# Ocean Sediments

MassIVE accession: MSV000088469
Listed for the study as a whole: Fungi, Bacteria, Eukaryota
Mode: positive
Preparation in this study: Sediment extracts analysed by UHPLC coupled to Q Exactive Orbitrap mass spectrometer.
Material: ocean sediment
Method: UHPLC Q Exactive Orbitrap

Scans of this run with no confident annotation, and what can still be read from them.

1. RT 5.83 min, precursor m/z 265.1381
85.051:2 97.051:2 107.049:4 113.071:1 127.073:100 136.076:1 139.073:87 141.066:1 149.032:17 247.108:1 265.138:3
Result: [M+H]+ of C7H12N12; a weak lead is Nc1nc(N)nc(NCNc2nc(N)nc(N)n2)n1 or something close to it.
Ranked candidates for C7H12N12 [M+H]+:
  42% Nc1nc(N)nc(NCNc2nc(N)nc(N)n2)n1
  58% other

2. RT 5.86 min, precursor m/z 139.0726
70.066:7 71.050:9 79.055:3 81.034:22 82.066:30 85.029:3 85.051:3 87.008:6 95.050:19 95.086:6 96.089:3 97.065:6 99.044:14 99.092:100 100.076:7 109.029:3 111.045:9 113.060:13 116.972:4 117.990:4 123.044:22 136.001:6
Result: Best ion formula, uncertain: C4H7N6+. Possibly formed in the source. Some main peaks are unassigned, so the spectrum may be mixed.

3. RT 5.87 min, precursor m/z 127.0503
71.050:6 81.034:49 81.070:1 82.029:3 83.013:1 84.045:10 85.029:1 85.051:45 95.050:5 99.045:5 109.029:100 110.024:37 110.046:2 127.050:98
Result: Ion formula C5H7N2O2+; adduct and structure open.

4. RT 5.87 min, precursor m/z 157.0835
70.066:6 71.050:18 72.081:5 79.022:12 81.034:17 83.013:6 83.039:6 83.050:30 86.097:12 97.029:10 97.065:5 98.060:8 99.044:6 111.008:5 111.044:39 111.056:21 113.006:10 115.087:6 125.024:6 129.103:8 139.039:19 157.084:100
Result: Fragments with one fitting formula: 115.087 C5H11N2O+, 111.056 C5H7N2O+, 111.044 C6H7O2+, 99.044 C5H7O2+, 98.060 C5H8NO+, 97.029 C5H5O2+, 83.050 C5H7O+, 83.013 C4H3O2+, 81.034 C5H5O+.

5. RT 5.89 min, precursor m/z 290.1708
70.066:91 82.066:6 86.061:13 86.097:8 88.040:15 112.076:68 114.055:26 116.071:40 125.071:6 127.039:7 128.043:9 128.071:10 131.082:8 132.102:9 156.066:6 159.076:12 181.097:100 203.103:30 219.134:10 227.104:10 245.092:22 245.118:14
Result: Best ion formula, uncertain: C12H24N3O5+.
Peak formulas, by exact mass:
  227.104 C10H15N2O4+
  219.134 C9H19N2O4+
  203.103 C8H15N2O4+
  181.097 C9H13N2O2+
  159.076 C6H11N2O3+
  156.066 C7H10NO3+
  132.102 C6H14NO2+
  131.082 C5H11N2O2+
  128.071 C6H10NO2+
  127.039 C6H7O3+
  125.071 C6H9N2O+
  116.071 C5H10NO2+
  114.055 C5H8NO2+
  112.076 C6H10NO+
  88.040 C3H6NO2+
  86.097 C5H12N+
  86.061 C4H8NO+
  82.066 C5H8N+
  70.066 C4H8N+

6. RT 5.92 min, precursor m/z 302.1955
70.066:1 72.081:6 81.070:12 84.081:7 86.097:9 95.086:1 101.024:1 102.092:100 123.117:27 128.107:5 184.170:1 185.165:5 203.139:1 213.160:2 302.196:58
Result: [M+H]+ of C15H27NO5; a weak lead is CC1(C)CC(OC(=O)CCC(=O)O)CC(C)(C)N1CCO or something close to it.
Peak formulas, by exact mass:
  302.196 precursor
  128.107 C7H14NO+
  123.117 C9H15+
  102.092 C5H12NO+
  86.097 C5H12N+
  84.081 C5H10N+
  81.070 C6H9+
  72.081 C4H10N+
Ranked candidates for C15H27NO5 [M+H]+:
  50% CC1(C)CC(OC(=O)CCC(=O)O)CC(C)(C)N1CCO
  7% CC1(C)CC(O)CC(C)(C)N1CCOC(=O)CCC(=O)O
  3% CCON1C(C)(C)CC(OC(=O)CCC(=O)O)CC1(C)C
  40% other

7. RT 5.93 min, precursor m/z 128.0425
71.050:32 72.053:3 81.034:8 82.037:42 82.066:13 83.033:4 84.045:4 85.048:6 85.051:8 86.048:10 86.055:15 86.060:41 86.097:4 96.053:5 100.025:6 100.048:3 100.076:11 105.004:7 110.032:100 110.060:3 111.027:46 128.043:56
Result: Ion formula C6H7O3+; adduct and structure open. The selected precursor is its M+1 isotope peak.

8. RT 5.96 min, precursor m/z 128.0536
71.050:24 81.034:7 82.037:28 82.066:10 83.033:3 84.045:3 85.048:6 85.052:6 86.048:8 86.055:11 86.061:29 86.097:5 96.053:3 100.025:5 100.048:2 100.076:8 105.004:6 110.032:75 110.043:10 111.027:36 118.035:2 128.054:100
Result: Ion formula C5H7N2O2+; adduct and structure open. The selected precursor is its M+1 isotope peak.

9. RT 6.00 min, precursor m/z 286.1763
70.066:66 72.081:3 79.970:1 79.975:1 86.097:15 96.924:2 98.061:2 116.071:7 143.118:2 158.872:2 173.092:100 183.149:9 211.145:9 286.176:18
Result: [M+H]+ of C13H23N3O4; a weak lead is Ile-Pro-Gly, CCC(C)C(N)C(=O)N1CCCC1C(=O)NCC(=O)O or something close to it. Likely class: Carboxylic acids and derivatives.
Peak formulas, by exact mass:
  286.176 precursor
  211.145 C11H19N2O2+
  183.149 C10H19N2O+
  173.092 C7H13N2O3+
  116.071 C5H10NO2+
  86.097 C5H12N+
  70.066 C4H8N+
Ranked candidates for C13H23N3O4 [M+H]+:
  30% Leu-Pro-Gly, CC(C)CC(N)C(=O)N1CCCC1C(=O)NCC(=O)O
  10% Ile-Pro-Gly, CCC(C)C(N)C(=O)N1CCCC1C(=O)NCC(=O)O
  60% other

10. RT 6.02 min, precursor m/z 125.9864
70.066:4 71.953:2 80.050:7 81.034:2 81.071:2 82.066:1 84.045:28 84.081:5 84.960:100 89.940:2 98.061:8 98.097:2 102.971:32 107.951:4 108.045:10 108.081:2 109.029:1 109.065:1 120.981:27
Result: Probably not a sample metabolite as such: calcium adduct ion, CaC3H4NO2+.

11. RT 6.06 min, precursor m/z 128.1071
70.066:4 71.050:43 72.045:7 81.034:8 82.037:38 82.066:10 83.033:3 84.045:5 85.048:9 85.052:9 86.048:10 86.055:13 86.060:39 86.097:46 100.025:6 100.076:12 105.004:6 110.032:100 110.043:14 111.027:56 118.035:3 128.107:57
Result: Likely formula C7H13NO ([M+H]+, ion C7H14NO+).

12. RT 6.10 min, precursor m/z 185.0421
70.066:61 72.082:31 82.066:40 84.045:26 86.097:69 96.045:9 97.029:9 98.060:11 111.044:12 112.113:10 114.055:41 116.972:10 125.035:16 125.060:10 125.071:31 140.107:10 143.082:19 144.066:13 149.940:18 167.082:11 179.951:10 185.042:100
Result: Likely inorganic or metal-containing ion. This scan alone may not settle the call.

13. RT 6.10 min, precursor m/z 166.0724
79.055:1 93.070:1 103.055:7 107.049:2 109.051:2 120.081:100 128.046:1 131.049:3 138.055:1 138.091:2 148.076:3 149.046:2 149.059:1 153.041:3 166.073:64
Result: Best ion formula, uncertain: C6H8N5O+. Some main peaks are unassigned, so the spectrum may be mixed.

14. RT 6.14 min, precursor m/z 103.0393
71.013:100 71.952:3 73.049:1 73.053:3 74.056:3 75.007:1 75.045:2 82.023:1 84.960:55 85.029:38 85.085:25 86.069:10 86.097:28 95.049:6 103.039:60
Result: Precursor loses H2O to 85.029, CH4O to 71.013. Fragments with one fitting formula: 85.029 C4H5O2+, 71.013 C3H3O2+.

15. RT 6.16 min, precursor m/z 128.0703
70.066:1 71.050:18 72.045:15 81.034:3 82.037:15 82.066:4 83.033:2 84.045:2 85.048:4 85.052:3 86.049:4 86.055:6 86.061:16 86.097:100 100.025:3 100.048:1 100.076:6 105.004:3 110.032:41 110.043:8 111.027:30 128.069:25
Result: Best ion formula, uncertain: C6H10NO2+. The call may need more than this one scan.
